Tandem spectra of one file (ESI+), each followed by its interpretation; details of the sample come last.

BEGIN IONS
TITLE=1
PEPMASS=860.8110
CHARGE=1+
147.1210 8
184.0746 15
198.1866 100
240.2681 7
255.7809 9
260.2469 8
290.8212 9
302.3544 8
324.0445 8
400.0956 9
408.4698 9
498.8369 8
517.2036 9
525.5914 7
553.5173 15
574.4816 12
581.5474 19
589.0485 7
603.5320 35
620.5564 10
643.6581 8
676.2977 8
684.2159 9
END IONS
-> Tentative composition C55H106NO5+. Eluted at 28.9 min.
Annotated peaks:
198.1866 = C12H24NO+
184.0746 = C9H12O4+•

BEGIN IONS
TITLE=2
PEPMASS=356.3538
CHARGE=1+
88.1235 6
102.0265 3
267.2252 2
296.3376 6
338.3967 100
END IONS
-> Ion formula C22H46NO2+; adduct and structure open. Some main peaks are unassigned, so the spectrum may be mixed. Eluted at 28.7 min.

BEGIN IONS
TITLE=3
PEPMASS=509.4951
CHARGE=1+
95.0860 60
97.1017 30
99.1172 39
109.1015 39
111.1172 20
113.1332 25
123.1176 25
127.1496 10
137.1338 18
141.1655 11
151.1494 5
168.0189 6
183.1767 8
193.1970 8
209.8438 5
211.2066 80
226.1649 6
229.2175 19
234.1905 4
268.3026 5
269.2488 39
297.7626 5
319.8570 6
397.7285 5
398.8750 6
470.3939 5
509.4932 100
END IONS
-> Tentative composition C33H65O3+. Eluted at 28.6 min.
Annotated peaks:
509.4932 = C33H65O3+ (precursor)
269.2488 = C17H33O2+
229.2175 = C14H29O2+
211.2066 = C14H27O+
193.1970 = C14H25+
151.1494 = C11H19+
141.1655 = C10H21+
137.1338 = C10H17+
127.1496 = C9H19+
123.1176 = C9H15+
113.1332 = C8H17+
111.1172 = C8H15+
109.1015 = C8H13+
99.1172 = C7H15+
97.1017 = C7H13+
95.0860 = C7H11+

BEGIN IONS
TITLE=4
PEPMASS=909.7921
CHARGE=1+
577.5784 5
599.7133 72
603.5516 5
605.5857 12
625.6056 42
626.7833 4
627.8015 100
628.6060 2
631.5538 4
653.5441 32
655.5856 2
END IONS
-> Ion formula C57H106NaO6+; adduct and structure open. A better scan would help confirm this. Eluted at 28.7 min.

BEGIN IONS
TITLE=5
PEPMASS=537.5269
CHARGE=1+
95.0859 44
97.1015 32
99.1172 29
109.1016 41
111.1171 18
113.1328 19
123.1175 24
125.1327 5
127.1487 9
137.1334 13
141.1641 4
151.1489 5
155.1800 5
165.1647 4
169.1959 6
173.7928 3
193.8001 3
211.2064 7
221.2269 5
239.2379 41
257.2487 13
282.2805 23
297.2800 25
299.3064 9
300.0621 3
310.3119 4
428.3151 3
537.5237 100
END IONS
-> Tentative formulas, best first: C35H69O3+ 0.84. If right, neutral C35H68O3, [M+H]+. If C35H69O3+: assigned ions: 297.2800 C19H37O2+, 257.2487 C16H33O2+, 239.2379 C16H31O+, 221.2269 C16H29+, 211.2064 C14H27O+, 169.1959 C12H25+, 165.1647 C12H21+, 155.1800 C11H23+, 151.1489 C11H19+, 141.1641 C10H21+, 137.1334 C10H17+, 127.1487 C9H19+, 125.1327 C9H17+, 123.1175 C9H15+, 113.1328 C8H17+, 111.1171 C8H15+, 109.1016 C8H13+, 99.1172 C7H15+, 97.1015 C7H13+, 95.0859 C7H11+. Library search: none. Eluted at 28.6 min.

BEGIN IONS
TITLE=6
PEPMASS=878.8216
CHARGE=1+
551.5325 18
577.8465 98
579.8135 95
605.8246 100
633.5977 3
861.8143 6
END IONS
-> Tentative composition C55H108NO6+. A better scan would help confirm this. Some main peaks are unassigned, so the spectrum may be mixed. Eluted at 28.7 min.

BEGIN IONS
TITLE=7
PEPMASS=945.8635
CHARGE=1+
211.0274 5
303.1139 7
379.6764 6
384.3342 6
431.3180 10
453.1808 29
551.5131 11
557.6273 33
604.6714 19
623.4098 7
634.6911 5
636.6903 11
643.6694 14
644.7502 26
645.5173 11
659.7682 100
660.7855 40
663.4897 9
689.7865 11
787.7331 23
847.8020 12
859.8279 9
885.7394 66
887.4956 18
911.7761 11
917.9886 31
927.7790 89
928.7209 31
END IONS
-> Tentative composition C59H113N2O6+. Another ion of the same compound would help confirm this. Eluted at 28.7 min.

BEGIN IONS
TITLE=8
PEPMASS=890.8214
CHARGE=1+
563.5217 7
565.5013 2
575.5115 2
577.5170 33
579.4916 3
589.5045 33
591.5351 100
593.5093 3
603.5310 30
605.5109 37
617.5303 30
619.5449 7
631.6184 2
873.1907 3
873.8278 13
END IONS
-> Ion formula C56H108NO6+; adduct and structure open. Eluted at 28.6 min.

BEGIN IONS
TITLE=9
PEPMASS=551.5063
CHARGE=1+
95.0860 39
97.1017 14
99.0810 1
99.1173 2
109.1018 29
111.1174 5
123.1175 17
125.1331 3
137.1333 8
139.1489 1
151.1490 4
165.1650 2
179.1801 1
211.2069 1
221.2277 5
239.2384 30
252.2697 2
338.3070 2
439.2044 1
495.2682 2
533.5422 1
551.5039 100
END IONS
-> Ion formula C35H67O4+; adduct and structure open. Eluted at 28.9 min.
Annotated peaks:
551.5039 = C35H67O4+ (precursor)
239.2384 = C16H31O+
221.2277 = C16H29+
165.1650 = C12H21+
151.1490 = C11H19+
137.1333 = C10H17+
125.1331 = C9H17+
123.1175 = C9H15+
111.1174 = C8H15+
109.1018 = C8H13+
99.1173 = C7H15+
97.1017 = C7H13+
95.0860 = C7H11+

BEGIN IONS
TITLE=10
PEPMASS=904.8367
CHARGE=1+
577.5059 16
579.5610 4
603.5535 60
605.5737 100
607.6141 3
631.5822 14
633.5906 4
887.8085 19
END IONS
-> Ion formula C57H110NO6+; adduct and structure open. A better scan would help confirm this. Eluted at 28.8 min.

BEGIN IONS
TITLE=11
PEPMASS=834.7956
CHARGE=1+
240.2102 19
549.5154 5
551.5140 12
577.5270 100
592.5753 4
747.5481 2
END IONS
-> Tentative composition C53H104NO5+. Some main peaks are unassigned, so the spectrum may be mixed. Eluted at 28.9 min.

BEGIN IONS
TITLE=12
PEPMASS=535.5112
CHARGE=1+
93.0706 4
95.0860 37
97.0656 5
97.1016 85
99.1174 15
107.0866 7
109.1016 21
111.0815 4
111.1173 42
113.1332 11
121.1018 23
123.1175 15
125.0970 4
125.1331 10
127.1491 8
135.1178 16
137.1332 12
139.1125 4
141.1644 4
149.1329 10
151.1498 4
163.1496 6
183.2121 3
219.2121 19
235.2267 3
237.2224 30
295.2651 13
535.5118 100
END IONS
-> Tentative composition C35H67O3+. Eluted at 28.6 min.
Annotated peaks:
535.5118 = C35H67O3+ (precursor)
295.2651 = C19H35O2+
237.2224 = C16H29O+
219.2121 = C16H27+
163.1496 = C12H19+
151.1498 = C11H19+
149.1329 = C11H17+
141.1644 = C10H21+
139.1125 = C9H15O+
137.1332 = C10H17+
135.1178 = C10H15+
127.1491 = C9H19+
125.1331 = C9H17+
125.0970 = C8H13O+
123.1175 = C9H15+
121.1018 = C9H13+
113.1332 = C8H17+
111.1173 = C8H15+
111.0815 = C7H11O+
109.1016 = C8H13+
107.0866 = C8H11+
99.1174 = C7H15+
97.1016 = C7H13+
97.0656 = C6H9O+
95.0860 = C7H11+
93.0706 = C7H9+

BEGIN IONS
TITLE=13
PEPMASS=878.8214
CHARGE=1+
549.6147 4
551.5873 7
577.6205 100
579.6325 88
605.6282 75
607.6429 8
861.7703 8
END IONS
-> Tentative composition C55H108NO6+. Eluted at 28.8 min.
Annotated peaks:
607.6429 = C41H83O2+
605.6282 = C41H81O2+

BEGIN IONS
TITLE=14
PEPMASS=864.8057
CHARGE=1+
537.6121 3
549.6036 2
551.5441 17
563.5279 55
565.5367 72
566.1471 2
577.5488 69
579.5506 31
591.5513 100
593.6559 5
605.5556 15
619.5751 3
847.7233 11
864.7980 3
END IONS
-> Ion formula C54H106NO6+; adduct and structure open. A better scan would help confirm this. Eluted at 28.6 min.

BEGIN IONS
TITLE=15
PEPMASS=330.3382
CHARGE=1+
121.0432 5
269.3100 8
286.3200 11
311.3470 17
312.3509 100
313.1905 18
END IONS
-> Tentative composition C20H44NO2+. Some main peaks are unassigned, so the spectrum may be mixed. Eluted at 28.6 min.

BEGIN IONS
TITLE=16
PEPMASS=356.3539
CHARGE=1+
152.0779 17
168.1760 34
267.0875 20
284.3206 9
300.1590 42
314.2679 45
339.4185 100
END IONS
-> Ion formula C22H46NO2+; adduct and structure open. Eluted at 28.6 min.

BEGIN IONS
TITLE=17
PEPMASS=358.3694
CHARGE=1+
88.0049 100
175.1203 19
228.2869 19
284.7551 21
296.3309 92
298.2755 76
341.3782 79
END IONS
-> Tentative composition C22H48NO2+. Eluted at 28.8 min.

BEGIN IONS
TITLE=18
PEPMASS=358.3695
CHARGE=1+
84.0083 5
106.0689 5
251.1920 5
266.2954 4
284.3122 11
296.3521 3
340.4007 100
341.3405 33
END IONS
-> Tentative composition C22H48NO2+. Eluted at 28.7 min.

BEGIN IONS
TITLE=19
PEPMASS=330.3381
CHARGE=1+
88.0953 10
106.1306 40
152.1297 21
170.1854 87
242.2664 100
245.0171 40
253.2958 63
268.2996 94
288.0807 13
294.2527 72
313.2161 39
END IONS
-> Tentative composition C20H44NO2+. Some main peaks are unassigned, so the spectrum may be mixed. Eluted at 28.7 min.

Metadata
Source: Homo sapiens
MS platform: LTQ Orbitrap Velos
Strain: HEK293T
Time: 48 h
Material: cells
Treatment: viral protein orf7a plasmid
Title: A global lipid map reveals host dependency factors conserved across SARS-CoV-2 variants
